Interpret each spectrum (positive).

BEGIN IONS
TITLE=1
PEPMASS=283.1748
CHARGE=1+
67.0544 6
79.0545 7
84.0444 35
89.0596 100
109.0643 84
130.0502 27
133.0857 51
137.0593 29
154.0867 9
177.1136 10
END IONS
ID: Low-mass fragments fit 133.0857 C6H13O3+, 130.0502 C5H8NO3+, 89.0596 C4H9O2+, 84.0444 C4H6NO+, 79.0545 C6H7+, 67.0544 C5H7+. RT = 4.4 min

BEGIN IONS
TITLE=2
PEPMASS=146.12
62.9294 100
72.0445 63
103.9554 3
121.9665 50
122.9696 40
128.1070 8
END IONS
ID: Unknown. RT = 4.4 min

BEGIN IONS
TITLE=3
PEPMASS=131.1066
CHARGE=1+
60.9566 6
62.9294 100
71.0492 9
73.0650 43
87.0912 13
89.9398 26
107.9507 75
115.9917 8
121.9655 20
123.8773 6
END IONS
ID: Low-mass fragments fit 73.0650 C4H9O+, 71.0492 C4H7O+. RT = 3.9 min

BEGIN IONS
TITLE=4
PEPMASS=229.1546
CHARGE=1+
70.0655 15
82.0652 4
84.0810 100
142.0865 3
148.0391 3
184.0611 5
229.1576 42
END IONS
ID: Low-mass fragments fit 84.0810 C5H10N+, 70.0655 C4H8N+. RT = 4.4 min

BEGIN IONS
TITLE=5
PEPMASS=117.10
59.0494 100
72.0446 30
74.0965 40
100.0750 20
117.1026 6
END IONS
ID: No confident match or formula. RT = 4.3 min

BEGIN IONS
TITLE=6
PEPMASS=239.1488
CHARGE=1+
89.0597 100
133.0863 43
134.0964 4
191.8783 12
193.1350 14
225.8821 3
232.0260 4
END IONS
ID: Low-mass fragments fit 133.0863 C6H13O3+, 89.0597 C4H9O2+. RT = 4.5 min

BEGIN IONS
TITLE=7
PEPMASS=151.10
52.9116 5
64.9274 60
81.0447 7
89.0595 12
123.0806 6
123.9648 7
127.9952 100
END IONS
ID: Low-mass fragments fit 123.0806 C8H11O+. RT = 4.1 min

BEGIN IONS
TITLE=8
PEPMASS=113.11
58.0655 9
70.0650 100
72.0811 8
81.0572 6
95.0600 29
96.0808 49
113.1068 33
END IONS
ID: Unknown. RT = 4.2 min

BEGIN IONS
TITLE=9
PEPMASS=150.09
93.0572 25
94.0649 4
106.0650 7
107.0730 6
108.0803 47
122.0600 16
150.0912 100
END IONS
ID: Low-mass fragments fit 122.0600 C7H8NO+, 106.0650 C7H8N+, 94.0649 C6H8N+. RT = 4.2 min

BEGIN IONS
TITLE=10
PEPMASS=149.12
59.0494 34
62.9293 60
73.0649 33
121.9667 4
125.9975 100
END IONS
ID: Unknown. RT = 4.2 min

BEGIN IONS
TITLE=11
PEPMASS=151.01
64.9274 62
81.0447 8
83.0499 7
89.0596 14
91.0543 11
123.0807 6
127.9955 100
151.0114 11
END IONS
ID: Not annotated. RT = 4.2 min

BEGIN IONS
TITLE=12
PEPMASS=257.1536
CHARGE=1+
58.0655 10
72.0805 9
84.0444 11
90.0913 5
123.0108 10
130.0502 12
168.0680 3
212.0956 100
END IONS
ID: Low-mass fragments fit 90.0913 C4H12NO+, 72.0805 C4H10N+, 58.0655 C3H8N+. RT = 4.8 min

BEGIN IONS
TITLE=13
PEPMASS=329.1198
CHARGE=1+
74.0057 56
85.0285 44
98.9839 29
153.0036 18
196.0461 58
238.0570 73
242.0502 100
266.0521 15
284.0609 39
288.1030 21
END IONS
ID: Low-mass fragments fit 85.0285 C4H5O2+. RT = 4.5 min

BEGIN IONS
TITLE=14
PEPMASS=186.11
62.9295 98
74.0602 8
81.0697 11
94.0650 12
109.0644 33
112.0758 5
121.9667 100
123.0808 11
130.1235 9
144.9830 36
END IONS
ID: Low-mass fragments fit 74.0602 C3H8NO+. RT = 3.9 min

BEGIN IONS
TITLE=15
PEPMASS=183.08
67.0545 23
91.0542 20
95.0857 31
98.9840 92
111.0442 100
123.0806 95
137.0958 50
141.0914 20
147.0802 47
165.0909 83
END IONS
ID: Low-mass fragments fit 95.0857 C7H11+, 91.0542 C7H7+, 67.0545 C5H7+. RT = 3.9 min

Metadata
Species: Homo sapiens
Instrument: Q Exactive
Preparation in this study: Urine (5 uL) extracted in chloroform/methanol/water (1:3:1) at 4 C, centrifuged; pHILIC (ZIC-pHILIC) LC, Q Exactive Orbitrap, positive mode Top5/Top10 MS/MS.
Sample: smoking: NonSmoker; clinical group: resistant hypertension patients; method: pHILIC, Q Exactive, positive mode MS/MS; extract: chloroform/methanol/water (1:3:1); material: urine
Project: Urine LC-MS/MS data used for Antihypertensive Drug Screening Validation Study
